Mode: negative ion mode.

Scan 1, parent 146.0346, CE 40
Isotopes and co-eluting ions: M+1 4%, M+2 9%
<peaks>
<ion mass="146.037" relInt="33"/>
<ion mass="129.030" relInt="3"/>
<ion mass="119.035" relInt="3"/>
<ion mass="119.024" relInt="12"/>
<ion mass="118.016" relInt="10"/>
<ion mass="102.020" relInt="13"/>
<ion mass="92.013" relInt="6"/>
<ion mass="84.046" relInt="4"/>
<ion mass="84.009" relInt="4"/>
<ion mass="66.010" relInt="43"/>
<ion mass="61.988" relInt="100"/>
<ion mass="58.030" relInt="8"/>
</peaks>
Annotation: Losses from the precursor: HCN to 119.024. Fragments with one fitting formula: 102.020 C3H4NO3-. It comes off at 2.6 min.

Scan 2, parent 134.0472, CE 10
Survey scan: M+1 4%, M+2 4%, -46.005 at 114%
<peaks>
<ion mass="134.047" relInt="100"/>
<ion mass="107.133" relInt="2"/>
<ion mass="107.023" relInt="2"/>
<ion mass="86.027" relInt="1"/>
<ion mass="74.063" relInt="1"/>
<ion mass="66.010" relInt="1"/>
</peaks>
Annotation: Ion formula C5H4N5-; adduct and structure open. It comes off at 2.6 min.

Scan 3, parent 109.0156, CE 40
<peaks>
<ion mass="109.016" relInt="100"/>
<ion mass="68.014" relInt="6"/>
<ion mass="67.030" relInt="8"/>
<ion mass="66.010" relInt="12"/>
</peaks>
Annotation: C3HN4O-; most likely C3H2N4O as [M-H]-. No structure assigned. It comes off at 2.6 min.

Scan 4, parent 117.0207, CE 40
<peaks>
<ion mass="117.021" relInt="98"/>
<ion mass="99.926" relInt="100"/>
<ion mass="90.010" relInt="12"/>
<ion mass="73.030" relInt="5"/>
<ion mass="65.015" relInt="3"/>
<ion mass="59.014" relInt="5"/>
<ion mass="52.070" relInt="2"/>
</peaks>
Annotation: Reads as inorganic or metal-containing ion. The spectrum may be mixed. It comes off at 2.6 min.

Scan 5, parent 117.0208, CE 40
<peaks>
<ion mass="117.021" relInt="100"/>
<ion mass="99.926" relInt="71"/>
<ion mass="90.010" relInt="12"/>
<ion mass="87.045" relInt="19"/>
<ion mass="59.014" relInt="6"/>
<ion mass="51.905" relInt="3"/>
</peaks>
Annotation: Reads as inorganic or metal-containing ion. A better scan would help confirm this. The spectrum may be mixed. It comes off at 2.4 min.

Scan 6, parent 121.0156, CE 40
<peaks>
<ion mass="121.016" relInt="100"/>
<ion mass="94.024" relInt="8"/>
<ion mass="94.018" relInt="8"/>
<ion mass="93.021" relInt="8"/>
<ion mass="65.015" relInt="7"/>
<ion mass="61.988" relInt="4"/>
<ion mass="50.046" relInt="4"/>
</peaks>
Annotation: Best ion formula, uncertain: C4HN4O-. The spectrum may be mixed. It comes off at 2.6 min.

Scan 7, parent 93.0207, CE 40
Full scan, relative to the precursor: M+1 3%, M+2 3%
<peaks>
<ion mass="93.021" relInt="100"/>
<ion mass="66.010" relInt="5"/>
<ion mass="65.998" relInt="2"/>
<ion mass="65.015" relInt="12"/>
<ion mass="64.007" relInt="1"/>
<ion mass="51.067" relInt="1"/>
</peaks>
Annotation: C3HN4-; most likely C3H2N4 as [M-H]-. No structure assigned. It comes off at 2.5 min.

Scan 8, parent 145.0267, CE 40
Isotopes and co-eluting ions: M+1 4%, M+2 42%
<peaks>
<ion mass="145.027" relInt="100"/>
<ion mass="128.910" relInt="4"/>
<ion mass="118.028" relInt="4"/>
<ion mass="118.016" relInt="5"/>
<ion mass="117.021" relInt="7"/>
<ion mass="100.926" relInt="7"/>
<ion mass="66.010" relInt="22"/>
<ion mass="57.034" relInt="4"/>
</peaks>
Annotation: C5HN6-; most likely C5H2N6 as [M-H]-. No structure assigned. It comes off at 2.4 min.

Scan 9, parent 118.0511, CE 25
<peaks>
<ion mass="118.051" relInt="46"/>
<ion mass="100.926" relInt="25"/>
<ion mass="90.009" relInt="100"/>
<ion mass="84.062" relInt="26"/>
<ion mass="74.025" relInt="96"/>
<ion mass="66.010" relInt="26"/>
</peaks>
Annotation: Ion formula C4H8NO3-; adduct and structure open. The spectrum may be mixed. It comes off at 2.6 min.

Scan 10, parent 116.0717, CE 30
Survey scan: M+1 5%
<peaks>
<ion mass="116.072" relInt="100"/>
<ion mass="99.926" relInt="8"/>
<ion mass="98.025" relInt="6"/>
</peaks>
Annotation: Ion formula C5H10NO2-; adduct and structure open. A better scan would help confirm this. It comes off at 2.4 min.

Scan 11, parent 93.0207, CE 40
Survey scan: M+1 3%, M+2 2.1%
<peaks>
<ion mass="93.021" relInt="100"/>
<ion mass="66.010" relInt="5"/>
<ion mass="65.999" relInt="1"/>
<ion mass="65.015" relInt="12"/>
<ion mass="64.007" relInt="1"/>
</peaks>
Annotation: C3HN4-; most likely C3H2N4 as [M-H]-. No structure assigned. It comes off at 2.4 min.

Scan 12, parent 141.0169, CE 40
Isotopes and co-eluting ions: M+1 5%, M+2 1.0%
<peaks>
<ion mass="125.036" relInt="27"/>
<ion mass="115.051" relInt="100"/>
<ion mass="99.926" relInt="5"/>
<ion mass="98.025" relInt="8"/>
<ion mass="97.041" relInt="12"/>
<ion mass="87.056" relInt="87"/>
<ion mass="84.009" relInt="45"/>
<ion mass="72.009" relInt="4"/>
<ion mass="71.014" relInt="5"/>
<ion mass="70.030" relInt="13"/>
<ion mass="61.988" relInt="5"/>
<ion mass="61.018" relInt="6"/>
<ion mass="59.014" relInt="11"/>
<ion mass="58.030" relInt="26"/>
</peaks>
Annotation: Fragments with one fitting formula: 84.009 C3H2NO2-, 59.014 C2H3O2-. It comes off at 2.6 min.

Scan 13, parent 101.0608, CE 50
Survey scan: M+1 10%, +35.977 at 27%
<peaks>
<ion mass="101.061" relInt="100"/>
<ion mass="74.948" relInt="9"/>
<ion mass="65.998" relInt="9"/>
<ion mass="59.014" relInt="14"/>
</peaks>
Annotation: C5H9O2-; most likely C5H10O2 as [M-H]-. No structure assigned. It comes off at 2.4 min.

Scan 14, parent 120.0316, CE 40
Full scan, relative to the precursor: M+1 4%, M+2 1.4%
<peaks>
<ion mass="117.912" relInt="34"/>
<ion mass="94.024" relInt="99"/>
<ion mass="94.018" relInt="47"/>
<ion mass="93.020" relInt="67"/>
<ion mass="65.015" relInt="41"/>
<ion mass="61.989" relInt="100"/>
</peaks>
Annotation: Best ion formula, uncertain: C4H2N5-. Some main peaks are unassigned, so the spectrum may be mixed. It comes off at 2.4 min.

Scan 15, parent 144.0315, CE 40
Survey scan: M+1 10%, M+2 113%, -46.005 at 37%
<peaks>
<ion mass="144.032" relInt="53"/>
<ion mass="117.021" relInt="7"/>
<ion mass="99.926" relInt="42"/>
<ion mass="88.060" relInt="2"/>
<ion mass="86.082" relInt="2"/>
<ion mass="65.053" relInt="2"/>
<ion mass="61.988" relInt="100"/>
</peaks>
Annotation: Best ion formula, uncertain: C6H2N5-. Some main peaks are unassigned, so the spectrum may be mixed. It comes off at 2.6 min.

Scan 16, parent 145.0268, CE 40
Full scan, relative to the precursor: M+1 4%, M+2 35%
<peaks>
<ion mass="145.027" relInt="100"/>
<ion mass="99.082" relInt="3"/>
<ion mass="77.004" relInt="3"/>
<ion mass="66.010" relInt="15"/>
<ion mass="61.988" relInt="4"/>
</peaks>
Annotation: Ion formula C5HN6-; adduct and structure open. A better scan would help confirm this. It comes off at 2.5 min.

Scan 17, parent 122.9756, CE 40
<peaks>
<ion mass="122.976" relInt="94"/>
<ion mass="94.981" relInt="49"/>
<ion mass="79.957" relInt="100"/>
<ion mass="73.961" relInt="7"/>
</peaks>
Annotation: Best ion formula, uncertain: C2H3O4S-. The spectrum may be mixed. It comes off at 2.6 min.
Peak assignments: 94.981 CH3O3S- (CO lost) | 122.976 C2H3O4S- (precursor)

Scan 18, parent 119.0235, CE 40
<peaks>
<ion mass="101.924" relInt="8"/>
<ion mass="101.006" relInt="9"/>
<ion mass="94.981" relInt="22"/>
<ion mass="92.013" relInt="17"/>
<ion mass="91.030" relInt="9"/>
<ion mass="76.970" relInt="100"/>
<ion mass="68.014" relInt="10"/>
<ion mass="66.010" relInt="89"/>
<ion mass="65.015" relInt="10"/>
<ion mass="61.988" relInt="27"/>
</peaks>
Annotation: Fragments with one fitting formula: 91.030 C5H3N2-, 68.014 C3H2NO-. The spectrum may be mixed. It comes off at 2.4 min.

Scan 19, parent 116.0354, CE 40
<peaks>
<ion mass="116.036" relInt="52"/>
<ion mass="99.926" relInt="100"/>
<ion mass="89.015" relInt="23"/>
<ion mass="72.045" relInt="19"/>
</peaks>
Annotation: Best ion formula, uncertain: C4H6NO3-. The spectrum may be mixed. It comes off at 2.6 min.

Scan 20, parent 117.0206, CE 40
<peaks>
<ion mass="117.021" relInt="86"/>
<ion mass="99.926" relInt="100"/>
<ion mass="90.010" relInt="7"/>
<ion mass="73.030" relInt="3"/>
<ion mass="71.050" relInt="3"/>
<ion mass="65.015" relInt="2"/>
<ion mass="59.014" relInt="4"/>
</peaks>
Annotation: Ion formula C5HN4-; adduct and structure open. Possibly formed in the source. The spectrum may be mixed. It comes off at 2.4 min.

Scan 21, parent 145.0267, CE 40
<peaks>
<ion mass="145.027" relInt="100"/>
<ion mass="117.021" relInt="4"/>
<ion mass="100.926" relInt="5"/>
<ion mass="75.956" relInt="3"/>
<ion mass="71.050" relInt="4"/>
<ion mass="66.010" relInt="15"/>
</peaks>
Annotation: Best ion formula, uncertain: C5HN6-. It comes off at 2.6 min.

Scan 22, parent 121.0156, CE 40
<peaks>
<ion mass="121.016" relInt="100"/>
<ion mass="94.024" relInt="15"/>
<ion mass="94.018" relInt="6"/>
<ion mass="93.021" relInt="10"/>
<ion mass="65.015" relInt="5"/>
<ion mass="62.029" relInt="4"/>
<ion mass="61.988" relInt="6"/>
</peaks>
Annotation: Best ion formula, uncertain: C4HN4O-. The spectrum may be mixed. It comes off at 2.4 min.

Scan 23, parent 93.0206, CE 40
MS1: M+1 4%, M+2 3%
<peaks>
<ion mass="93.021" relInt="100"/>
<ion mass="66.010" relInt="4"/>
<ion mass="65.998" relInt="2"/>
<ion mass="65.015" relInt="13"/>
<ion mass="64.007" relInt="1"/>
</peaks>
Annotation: C3HN4-; most likely C3H2N4 as [M-H]-. No structure assigned. It comes off at 2.3 min.

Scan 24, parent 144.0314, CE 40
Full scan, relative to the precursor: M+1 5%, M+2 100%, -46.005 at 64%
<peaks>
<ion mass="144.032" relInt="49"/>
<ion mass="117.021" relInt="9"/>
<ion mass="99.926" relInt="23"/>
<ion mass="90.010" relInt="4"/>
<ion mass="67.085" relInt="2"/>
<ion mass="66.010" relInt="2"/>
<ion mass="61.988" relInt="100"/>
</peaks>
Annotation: Best ion formula, uncertain: C6H2N5-. Some main peaks are unassigned, so the spectrum may be mixed. It comes off at 2.3 min.

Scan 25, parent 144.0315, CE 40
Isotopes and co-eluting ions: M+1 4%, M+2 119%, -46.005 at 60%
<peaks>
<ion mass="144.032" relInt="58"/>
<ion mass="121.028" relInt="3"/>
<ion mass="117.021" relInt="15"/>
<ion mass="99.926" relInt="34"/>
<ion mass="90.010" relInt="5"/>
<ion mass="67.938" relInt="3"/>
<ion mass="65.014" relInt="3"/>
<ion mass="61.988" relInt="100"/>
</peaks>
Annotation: Best ion formula, uncertain: C6H2N5-. Some main peaks are unassigned, so the spectrum may be mixed. It comes off at 2.5 min.

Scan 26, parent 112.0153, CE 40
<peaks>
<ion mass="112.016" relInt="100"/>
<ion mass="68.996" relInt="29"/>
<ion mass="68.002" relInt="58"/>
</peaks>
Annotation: C3H2N3O2-; most likely C3H3N3O2 as [M-H]-. No structure assigned. The spectrum may be mixed. It comes off at 2.4 min.
Peak assignments: 68.002 C2N2O-• | 112.016 C3H2N3O2- (precursor)

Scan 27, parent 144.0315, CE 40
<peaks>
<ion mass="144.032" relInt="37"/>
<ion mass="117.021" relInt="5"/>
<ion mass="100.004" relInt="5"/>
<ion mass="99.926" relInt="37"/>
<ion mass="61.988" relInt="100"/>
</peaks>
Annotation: Best ion formula, uncertain: C6H2N5-. Some main peaks are unassigned, so the spectrum may be mixed. The spectrum may be mixed. It comes off at 2.4 min.

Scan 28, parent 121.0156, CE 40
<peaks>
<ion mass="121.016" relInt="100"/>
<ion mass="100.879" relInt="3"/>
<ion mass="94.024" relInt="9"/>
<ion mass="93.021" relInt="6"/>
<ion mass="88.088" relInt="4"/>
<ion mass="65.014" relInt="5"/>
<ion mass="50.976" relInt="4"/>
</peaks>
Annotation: Best ion formula, uncertain: C4HN4O-. The spectrum may be mixed. It comes off at 2.3 min.

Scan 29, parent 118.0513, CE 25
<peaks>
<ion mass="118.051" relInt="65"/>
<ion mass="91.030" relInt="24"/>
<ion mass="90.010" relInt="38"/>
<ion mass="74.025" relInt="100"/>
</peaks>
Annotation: C4H8NO3-; most likely C4H9NO3 as [M-H]-. No structure assigned. A better scan would help confirm this. The spectrum may be mixed. It comes off at 2.3 min.
Peak assignments: 74.025 C2H4NO2- (C2H4O lost) | 118.051 C4H8NO3- (precursor)
Ranked candidates for C4H9NO3 [M-H]-: threonine, CC(O)C(N)C(=O)O (30%) | O-methylserine, COCC(N)C(=O)O (3%) | not listed (67%)

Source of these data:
Mass spectrometer: Thermo Orbitrap Exploris 120
Run details: run type: pooled QC; material: Tumor cells; chromatography: HILIC; Atlantis Premier BEH Z-HILIC Column (2.1 × 100 mm, 1.7 μm)
Dataset: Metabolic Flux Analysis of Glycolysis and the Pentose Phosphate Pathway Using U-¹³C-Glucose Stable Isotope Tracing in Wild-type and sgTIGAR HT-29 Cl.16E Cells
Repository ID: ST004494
